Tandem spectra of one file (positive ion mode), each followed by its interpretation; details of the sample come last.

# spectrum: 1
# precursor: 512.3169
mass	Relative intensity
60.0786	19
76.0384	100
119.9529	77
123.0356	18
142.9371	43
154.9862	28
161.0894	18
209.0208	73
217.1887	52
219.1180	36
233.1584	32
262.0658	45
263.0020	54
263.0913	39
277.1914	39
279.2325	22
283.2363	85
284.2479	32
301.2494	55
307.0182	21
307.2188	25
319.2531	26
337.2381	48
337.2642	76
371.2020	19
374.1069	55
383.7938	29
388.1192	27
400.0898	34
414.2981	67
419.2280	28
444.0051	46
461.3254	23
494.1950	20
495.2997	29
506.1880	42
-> Fragments with one fitting formula: 76.0384 C2H6NO2+. Eluted at 593 s.

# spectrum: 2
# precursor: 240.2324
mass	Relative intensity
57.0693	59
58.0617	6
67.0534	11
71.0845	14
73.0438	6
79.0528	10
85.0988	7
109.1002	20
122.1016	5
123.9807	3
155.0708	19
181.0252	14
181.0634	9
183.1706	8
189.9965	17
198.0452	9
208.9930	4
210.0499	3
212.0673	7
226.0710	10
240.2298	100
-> Fragments with one fitting formula: 71.0845 C5H11+, 57.0693 C4H9+. Eluted at 594 s.

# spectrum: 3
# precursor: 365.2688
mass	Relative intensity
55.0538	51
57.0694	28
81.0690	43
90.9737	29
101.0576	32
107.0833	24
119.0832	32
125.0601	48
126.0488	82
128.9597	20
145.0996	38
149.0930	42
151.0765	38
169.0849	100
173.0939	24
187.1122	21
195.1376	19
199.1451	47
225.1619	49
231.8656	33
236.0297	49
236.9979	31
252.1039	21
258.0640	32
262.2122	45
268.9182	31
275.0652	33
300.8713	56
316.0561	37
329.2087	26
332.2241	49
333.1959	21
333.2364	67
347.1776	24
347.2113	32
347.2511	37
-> Fragments with one fitting formula: 125.0601 C7H9O2+, 57.0694 C4H9+, 55.0538 C4H7+. Eluted at 595 s.

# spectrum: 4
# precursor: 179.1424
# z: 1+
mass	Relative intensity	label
53.0384	51	C4H5+
57.0695	33	C4H9+
65.0393	16	C5H5+
79.0553	39	C6H7+
81.0661	10
91.0546	37	C7H7+ loss of C5H12O
95.0114	28
95.0832	36
105.0699	100	C8H9+ loss of C4H10O
109.0997	5
119.0836	14
133.0641	57
137.0922	7
161.1304	47
-> Ion C12H19O+, likely [M+H]+ of C12H18O; structure open. Eluted at 595 s.
Ranked candidates for C12H18O [M+H]+: 29% 3-Methyl-1-phenyl-3-pentanol, CCC(C)(O)CCc1ccccc1; 71% something else

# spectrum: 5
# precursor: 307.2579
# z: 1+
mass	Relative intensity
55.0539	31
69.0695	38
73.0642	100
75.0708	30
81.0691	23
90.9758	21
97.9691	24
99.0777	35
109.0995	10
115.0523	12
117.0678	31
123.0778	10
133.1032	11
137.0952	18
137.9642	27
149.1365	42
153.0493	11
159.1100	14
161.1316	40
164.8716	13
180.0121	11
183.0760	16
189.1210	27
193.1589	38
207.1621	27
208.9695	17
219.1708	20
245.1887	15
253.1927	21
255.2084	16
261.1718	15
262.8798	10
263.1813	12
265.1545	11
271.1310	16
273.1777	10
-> Fragments with one fitting formula: 69.0695 C5H9+, 55.0539 C4H7+. Eluted at 596 s.

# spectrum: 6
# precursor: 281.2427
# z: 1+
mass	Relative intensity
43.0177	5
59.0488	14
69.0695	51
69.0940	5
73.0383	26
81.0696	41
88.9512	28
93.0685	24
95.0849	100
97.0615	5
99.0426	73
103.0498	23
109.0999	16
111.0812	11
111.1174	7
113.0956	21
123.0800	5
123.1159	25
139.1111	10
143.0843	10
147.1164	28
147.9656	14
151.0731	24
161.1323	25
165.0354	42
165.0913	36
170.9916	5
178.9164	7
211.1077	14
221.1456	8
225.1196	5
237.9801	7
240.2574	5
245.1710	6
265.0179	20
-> Fragments with one fitting formula: 81.0696 C6H9+, 73.0383 C2H5N2O+, 69.0695 C5H9+, 59.0488 C3H7O+. Eluted at 597 s.

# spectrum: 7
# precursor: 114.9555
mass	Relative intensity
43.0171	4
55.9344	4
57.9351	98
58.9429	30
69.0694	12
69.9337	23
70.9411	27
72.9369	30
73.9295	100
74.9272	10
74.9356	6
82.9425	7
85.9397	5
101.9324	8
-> Reads as inorganic or metal-containing ion. Eluted at 598 s.

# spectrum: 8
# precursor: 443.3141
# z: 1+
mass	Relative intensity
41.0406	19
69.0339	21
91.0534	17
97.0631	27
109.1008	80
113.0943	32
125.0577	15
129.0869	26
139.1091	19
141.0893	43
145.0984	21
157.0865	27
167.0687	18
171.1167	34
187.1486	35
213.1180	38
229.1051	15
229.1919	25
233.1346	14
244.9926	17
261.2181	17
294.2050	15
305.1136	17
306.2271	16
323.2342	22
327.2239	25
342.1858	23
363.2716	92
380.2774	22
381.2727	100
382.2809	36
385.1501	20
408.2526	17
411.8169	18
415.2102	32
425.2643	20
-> Fragments with one fitting formula: 171.1167 C13H15+, 157.0865 C8H13O3+, 109.1008 C8H13+, 69.0339 C4H5O+. Eluted at 599 s.

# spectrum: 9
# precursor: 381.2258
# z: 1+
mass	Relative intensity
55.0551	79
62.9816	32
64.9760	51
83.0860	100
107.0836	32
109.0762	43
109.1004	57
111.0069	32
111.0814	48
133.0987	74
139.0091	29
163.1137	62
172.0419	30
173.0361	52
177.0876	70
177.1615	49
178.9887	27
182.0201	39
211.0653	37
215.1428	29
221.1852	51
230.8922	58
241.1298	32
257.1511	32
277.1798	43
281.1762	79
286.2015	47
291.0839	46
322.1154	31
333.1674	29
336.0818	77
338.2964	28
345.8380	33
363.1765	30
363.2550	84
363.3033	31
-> Fragments with one fitting formula: 111.0814 C7H11O+, 109.0762 C6H9N2+, 83.0860 C6H11+, 55.0551 C4H7+. Eluted at 600 s.

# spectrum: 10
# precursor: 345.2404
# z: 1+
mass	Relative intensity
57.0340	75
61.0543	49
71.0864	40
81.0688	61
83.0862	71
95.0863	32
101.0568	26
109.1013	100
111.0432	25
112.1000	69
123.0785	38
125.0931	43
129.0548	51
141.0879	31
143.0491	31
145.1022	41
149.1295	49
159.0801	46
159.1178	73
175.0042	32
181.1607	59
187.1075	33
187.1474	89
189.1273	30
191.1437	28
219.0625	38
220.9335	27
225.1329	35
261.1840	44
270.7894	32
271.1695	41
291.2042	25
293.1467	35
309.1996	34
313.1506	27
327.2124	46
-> Tentative formulas, best first: C20H34NaO3+ (score 0.25, explains 71%). Fragments with one fitting formula: 145.1022 C11H13+, 109.1013 C8H13+, 95.0863 C7H11+, 83.0862 C6H11+, 71.0864 C5H11+, 57.0340 C3H5O+. Eluted at 602 s.

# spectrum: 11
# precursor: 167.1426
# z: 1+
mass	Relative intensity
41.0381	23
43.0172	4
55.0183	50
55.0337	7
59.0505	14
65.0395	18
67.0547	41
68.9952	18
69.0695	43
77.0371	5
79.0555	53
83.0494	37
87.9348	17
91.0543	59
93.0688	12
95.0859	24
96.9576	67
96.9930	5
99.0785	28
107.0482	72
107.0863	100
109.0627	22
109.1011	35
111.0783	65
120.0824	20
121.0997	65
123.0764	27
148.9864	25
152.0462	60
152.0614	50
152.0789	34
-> Precursor loses C2H6O to 121.0997. Fragments with one fitting formula: 109.1011 C8H13+, 107.0863 C8H11+, 95.0859 C7H11+, 69.0695 C5H9+, 67.0547 C5H7+, 65.0395 C5H5+, 55.0183 C3H3O+, 41.0381 C3H5+. Eluted at 604 s.

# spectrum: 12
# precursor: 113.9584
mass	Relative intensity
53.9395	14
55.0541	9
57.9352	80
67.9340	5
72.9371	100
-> Reads as inorganic or metal-containing ion. Eluted at 605 s.

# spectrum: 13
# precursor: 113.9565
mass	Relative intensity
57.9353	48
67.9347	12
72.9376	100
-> Reads as inorganic or metal-containing ion. Eluted at 606 s.

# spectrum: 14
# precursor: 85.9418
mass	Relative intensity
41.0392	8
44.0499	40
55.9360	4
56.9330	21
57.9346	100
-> Unassigned. Eluted at 607 s.

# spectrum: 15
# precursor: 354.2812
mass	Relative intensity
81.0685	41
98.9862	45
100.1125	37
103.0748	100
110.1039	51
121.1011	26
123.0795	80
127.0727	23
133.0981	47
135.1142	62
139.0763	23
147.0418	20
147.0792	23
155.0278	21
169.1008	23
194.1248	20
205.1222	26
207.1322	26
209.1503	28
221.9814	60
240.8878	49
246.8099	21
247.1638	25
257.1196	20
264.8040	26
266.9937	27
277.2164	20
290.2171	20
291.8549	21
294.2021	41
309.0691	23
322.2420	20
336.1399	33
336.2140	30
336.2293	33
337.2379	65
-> Fragments with one fitting formula: 169.1008 C13H13+, 139.0763 C8H11O2+, 121.1011 C9H13+, 100.1125 C6H14N+. Eluted at 609 s.

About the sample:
Organism: Homo sapiens
Mass spectrometer: 6545 Q-TOF LC/MS
Method: reversed-phase LC
Dose: 5 uL injection
Data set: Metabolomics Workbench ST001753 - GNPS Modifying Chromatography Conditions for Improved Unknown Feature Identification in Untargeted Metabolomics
